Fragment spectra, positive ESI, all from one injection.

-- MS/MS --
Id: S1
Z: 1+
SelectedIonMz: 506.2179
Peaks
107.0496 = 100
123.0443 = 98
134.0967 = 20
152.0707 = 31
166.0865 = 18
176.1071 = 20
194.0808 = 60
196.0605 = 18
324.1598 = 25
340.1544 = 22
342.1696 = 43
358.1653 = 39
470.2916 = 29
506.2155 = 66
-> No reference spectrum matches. No confident formula. Small ions: 152.0707 C8H10NO2+, 134.0967 C9H12N+, 123.0443 C7H7O2+, 107.0496 C7H7O+. Retention 4.0 min.

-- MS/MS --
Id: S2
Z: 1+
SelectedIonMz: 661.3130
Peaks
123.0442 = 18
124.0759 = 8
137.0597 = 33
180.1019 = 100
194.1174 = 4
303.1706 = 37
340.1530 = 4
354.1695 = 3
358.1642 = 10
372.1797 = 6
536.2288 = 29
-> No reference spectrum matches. No confident formula. Small ions: 124.0759 C7H10NO+, 123.0442 C7H7O2+. Retention 4.0 min.

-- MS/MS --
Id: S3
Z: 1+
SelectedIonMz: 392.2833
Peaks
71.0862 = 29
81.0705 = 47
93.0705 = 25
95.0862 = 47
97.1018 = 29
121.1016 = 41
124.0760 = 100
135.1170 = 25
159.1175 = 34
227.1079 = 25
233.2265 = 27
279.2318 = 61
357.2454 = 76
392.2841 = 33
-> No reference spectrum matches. No confident formula. Small ions: 159.1175 C12H15+, 135.1170 C10H15+, 124.0760 C7H10NO+, 121.1016 C9H13+, 97.1018 C7H13+, 95.0862 C7H11+, 93.0705 C7H9+, 81.0705 C6H9+. Retention 4.0 min.

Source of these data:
Organism: Homo sapiens
Acquired on: Q Exactive
Extract: methanol-water (1:1)
Time: visit T1
Method: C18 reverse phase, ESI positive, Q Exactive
Clinical group: rheumatoid arthritis
Material: feces
Treatment: anti-inflammatory diet
Project: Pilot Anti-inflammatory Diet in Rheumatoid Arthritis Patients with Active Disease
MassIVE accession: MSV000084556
